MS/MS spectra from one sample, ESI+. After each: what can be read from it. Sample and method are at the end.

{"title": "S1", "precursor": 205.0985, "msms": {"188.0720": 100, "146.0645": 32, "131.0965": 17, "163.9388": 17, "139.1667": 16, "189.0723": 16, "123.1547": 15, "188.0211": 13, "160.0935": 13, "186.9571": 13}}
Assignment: Ion C11H13N2O2+, likely [M+H]+ of C11H12N2O2; structure open. Elutes at 52 s.

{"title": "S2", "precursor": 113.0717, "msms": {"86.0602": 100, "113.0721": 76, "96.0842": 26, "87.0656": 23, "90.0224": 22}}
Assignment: Ion formula C5H9N2O+; adduct and structure open. A better scan would help confirm this. Confidence 0.97. Elutes at 53 s.
Fragment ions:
86.0602 C4H8NO+ loss of HCN
113.0721 C5H9N2O+ (precursor)
Chance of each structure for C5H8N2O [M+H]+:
morpholine-3-carbonitrile, N#CC1COCCN1, p=14%
other, p=86%

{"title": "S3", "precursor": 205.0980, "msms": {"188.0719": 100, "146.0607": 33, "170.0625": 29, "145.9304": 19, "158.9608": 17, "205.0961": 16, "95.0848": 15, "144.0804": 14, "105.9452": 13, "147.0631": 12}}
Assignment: Ion C11H13N2O2+, likely [M+H]+ of C11H12N2O2; structure open. Elutes at 54 s.

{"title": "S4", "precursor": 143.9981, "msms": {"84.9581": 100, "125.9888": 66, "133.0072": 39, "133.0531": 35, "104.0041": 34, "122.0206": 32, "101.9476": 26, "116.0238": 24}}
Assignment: Reads as inorganic or metal-containing ion. A better scan would help confirm this. Confidence 0.65. Elutes at 58 s.

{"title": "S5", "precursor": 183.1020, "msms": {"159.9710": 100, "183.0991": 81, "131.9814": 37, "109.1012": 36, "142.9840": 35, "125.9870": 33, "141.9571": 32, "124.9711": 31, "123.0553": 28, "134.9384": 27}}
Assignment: Losses from the precursor: C2H2O3 to 109.1012. Elutes at 63 s.

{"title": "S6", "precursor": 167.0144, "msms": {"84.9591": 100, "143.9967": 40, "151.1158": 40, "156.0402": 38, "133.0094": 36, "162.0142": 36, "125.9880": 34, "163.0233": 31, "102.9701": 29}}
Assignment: Likely calcium adduct ion: CaC5H7N2O2+. A better scan would help confirm this. Confidence 0.81. Elutes at 65 s.

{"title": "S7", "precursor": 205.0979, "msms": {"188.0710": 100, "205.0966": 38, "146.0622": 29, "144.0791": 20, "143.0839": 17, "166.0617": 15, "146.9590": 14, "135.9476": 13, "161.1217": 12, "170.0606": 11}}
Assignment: Likely 2-(1H-indol-3-ylmethylamino)acetic acid, O=C(O)CNCc1c[nH]c2ccccc12 (C11H12N2O2, [M+H]+). Elutes at 68 s.

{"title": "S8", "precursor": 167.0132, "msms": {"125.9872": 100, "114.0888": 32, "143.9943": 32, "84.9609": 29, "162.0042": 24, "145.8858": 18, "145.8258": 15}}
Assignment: Likely calcium adduct ion: CaC5H7N2O2+. A better scan would help confirm this. Confidence 0.77. Elutes at 97 s.

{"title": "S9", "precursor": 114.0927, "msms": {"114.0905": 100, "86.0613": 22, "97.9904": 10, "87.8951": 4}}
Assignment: Ion formula C6H12NO+; adduct and structure open. A better scan would help confirm this. Elutes at 105 s.

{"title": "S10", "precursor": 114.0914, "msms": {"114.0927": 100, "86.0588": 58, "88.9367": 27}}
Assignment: Ion formula C6H12NO+; adduct and structure open. A better scan would help confirm this. Elutes at 106 s.

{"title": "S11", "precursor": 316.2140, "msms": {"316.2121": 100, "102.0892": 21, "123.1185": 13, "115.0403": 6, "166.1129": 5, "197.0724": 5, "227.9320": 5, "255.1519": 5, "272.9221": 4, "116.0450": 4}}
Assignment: Ion formula probably C16H30NO5+. A better scan would help confirm this. Elutes at 141 s.

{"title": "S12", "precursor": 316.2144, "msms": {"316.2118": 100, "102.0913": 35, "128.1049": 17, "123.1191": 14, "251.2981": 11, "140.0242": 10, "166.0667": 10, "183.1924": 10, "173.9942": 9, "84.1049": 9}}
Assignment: Ion formula probably C16H30NO5+. This spectrum alone may not be enough to confirm it. Elutes at 142 s.

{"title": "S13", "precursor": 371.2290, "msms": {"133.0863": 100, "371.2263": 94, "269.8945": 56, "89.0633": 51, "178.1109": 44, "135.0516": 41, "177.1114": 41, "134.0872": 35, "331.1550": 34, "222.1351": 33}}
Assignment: Ion formula C16H35O9+; adduct and structure open. A better scan would help confirm this. Some main peaks are unassigned, so the spectrum may be mixed. Elutes at 154 s.

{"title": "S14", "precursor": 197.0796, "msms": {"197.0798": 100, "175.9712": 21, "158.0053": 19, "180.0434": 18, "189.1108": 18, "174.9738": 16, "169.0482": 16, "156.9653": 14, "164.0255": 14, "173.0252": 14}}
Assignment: Ion formula C8H14NaO4+; adduct and structure open. This ion alone may not settle the call. Some main peaks are unassigned, so the spectrum may be mixed. Elutes at 165 s.

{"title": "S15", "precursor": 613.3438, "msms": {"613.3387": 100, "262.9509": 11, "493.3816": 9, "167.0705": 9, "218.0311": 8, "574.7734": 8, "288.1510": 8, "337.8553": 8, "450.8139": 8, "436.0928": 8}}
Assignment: Ion formula probably C26H54NaO14+. This ion alone may not settle the call. Elutes at 182 s.

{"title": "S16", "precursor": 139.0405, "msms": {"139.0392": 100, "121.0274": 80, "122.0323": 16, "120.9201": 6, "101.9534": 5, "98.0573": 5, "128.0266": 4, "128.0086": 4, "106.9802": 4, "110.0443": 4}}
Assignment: Ion C7H7O3+, likely [M+H]+ of C7H6O3; structure open. A better scan would help confirm this. Confidence 0.81. Elutes at 183 s.
Fragment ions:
121.0274 C7H5O2+ loss of H2O
139.0392 C7H7O3+ (precursor)
Chance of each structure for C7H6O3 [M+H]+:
Salicylic acid, O=C(O)c1ccccc1O, p=39%
other, p=61%

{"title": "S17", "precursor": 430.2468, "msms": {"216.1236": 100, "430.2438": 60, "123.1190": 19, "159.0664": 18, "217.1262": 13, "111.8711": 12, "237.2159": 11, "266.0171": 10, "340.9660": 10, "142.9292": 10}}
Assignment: Likely COC(=O)CCC(=O)OCCN1C(C)(C)CC(OC(=O)CCC(=O)OC)CC1(C)C (C21H35NO8, [M+H]+). A better scan would help confirm this. Confidence 0.72. Elutes at 183 s.
Fragment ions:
216.1236 C10H18NO4+
430.2438 C21H36NO8+ (precursor)
Chance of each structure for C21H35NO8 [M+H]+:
COC(=O)CCC(=O)OCCN1C(C)(C)CC(OC(=O)CCC(=O)OC)CC1(C)C, p=72%
other, p=28%

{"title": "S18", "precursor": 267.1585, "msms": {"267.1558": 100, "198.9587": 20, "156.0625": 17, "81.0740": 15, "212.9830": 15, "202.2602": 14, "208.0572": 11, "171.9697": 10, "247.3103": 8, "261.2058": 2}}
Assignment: Ion formula probably C13H24NaO4+. A better scan would help confirm this. Elutes at 185 s.

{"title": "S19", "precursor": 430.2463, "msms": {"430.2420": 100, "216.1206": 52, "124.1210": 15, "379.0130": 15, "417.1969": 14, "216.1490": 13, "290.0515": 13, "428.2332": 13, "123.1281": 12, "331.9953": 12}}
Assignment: Ion formula probably C21H36NO8+. A better scan would help confirm this. Some main peaks are unassigned, so the spectrum may be mixed. Elutes at 186 s.

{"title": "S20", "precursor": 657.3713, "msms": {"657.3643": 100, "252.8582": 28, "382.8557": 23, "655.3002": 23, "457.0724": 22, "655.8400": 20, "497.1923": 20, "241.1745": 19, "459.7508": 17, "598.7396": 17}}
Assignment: Ion formula probably C28H58NaO15+. This ion alone may not settle the call. Some main peaks are unassigned, so the spectrum may be mixed. Elutes at 189 s.

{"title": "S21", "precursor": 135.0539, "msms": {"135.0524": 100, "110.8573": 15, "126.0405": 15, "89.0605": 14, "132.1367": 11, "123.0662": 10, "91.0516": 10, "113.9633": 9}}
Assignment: Ion formula probably C5H8N2NaO+. This ion alone may not settle the call. Elutes at 190 s.

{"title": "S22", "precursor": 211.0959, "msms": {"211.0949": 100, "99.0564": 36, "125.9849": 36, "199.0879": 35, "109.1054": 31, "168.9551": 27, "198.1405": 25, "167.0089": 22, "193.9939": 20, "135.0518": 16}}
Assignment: Ion formula C9H16NaO4+; adduct and structure open. This ion alone may not settle the call. Some main peaks are unassigned, so the spectrum may be mixed. Elutes at 193 s.

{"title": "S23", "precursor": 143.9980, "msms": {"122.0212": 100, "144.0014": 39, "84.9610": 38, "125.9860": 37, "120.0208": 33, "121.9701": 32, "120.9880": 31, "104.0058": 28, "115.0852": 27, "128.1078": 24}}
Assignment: Losses from the precursor: H2O to 125.9860. Elutes at 197 s.

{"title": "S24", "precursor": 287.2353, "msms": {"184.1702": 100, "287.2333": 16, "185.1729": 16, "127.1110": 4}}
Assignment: Likely carboxymethyl-dimethyl-[3-(octanoylamino)propyl]azanium, CCCCCCCC(=O)NCCC[N+](C)(C)CC(=O)[O-] (C15H30N2O3, [M+H]+). Confidence 0.82. Elutes at 200 s.
Fragment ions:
184.1702 C11H22NO+ loss of C4H9NO2
287.2333 C15H31N2O3+ (precursor)
Chance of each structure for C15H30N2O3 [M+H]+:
carboxymethyl-dimethyl-[3-(octanoylamino)propyl]azanium, CCCCCCCC(=O)NCCC[N+](C)(C)CC(=O)[O-], p=82%
other, p=18%

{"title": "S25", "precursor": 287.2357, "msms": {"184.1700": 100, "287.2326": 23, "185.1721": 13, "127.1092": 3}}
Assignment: Tentative formulas, best first: C15H31N2O3+ (score 0.40, explains 44%). Elutes at 201 s.

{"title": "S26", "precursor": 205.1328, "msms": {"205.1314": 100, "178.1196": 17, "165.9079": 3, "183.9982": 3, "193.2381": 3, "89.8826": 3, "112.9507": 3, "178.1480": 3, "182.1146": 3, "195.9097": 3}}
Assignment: Ion formula probably C10H18N2NaO+. A better scan would help confirm this. Elutes at 201 s.

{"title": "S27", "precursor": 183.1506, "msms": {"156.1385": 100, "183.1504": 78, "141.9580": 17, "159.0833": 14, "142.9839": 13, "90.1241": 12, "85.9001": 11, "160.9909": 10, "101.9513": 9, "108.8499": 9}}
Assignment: Ion formula probably C10H19N2O+. Confidence 0.57. Elutes at 201 s.
Fragment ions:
156.1385 C9H18NO+ loss of HCN
183.1504 C10H19N2O+ (precursor)

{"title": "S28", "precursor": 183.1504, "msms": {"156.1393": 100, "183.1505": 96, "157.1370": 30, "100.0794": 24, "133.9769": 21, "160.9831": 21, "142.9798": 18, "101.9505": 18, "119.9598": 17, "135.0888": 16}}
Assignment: Ion formula probably C10H19N2O+. Some main peaks are unassigned, so the spectrum may be mixed. Elutes at 204 s.

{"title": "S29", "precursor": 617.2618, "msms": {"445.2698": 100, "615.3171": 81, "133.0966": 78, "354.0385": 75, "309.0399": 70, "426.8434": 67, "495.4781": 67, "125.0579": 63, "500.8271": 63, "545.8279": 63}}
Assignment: No confident match or formula. Elutes at 222 s.

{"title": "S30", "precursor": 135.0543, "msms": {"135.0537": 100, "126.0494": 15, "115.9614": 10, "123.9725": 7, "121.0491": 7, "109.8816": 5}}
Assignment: Ion formula probably C5H8N2NaO+. This ion alone may not settle the call. Elutes at 224 s.

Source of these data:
Species: Homo sapiens
Acquired on: maXis
Extract: ethanol-water (1:1)
Clinical group: healthy
Method: C18 reverse phase, ESI positive, maXis
Material: hand skin swab
Data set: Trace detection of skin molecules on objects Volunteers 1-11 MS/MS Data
Tags: proteomics
